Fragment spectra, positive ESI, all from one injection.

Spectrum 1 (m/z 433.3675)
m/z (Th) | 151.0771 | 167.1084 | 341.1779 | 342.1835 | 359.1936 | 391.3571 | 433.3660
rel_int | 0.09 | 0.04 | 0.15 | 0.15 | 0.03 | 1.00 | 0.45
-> Losses from the precursor: C2H2O to 391.3571. Tentative formulas, best first: C28H49O3+ (score 0.45, explains 39%). Eluted at 5.6 min.

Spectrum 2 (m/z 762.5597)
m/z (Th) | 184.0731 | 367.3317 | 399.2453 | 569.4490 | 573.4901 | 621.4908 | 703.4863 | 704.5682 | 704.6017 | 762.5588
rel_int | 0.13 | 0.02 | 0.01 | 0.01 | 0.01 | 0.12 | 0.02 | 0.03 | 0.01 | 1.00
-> A weak lead: PS O-35:1, C41H80NO9P, [M+H]+. Eluted at 5.7 min.

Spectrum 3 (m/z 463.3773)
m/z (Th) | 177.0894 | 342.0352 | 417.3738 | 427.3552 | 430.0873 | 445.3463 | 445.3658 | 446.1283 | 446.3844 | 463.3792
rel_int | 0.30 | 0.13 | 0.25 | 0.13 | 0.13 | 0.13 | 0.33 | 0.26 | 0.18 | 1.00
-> Ion C29H51O4+, likely [M+H]+ of C29H50O4; structure open. Eluted at 5.7 min.

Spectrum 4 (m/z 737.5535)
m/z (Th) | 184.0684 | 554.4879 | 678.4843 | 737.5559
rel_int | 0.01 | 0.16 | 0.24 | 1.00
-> Best ion formula, uncertain: C40H79N2NaO6P+. Eluted at 5.7 min.
Assigned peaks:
- 678.4843: C37H70NNaO6P+ (loss of C3H9N)
- 737.5559: C40H79N2NaO6P+ precursor

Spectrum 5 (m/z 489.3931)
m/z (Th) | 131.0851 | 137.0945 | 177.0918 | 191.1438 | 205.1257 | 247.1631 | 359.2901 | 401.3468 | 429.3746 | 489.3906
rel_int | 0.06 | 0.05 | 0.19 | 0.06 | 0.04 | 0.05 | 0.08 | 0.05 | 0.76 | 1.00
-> Losses from the precursor: C2H4O2 to 429.3746. Fragments with one fitting formula: 131.0851 C10H11+. Eluted at 5.8 min.

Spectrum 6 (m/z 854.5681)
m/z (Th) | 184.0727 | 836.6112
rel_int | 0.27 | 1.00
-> Ion C50H81NO8P+, likely [M+H]+ of C50H80NO8P; structure open. Eluted at 5.8 min.

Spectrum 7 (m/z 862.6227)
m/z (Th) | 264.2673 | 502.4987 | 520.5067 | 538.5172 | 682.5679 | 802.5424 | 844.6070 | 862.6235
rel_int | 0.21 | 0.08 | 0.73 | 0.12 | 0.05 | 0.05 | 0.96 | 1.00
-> A weak lead: Hex2Cer 34:1;O2, C46H87NO13, [M+H]+. Eluted at 5.9 min.
Assigned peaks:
- 264.2673: C18H34N+
- 502.4987: C34H64NO+
- 520.5067: C34H66NO2+
- 538.5172: C34H68NO3+
- 862.6235: C46H88NO13+ precursor

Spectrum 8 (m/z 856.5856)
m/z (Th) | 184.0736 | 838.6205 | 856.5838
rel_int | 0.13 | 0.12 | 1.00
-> Best ion formula, uncertain: C50H83NO8P+. Eluted at 6.0 min.
Assigned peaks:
- 184.0736: C5H15NO4P+
- 856.5838: C50H83NO8P+ precursor

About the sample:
Organism or sample type: Homo sapiens
Material: plasma
Title: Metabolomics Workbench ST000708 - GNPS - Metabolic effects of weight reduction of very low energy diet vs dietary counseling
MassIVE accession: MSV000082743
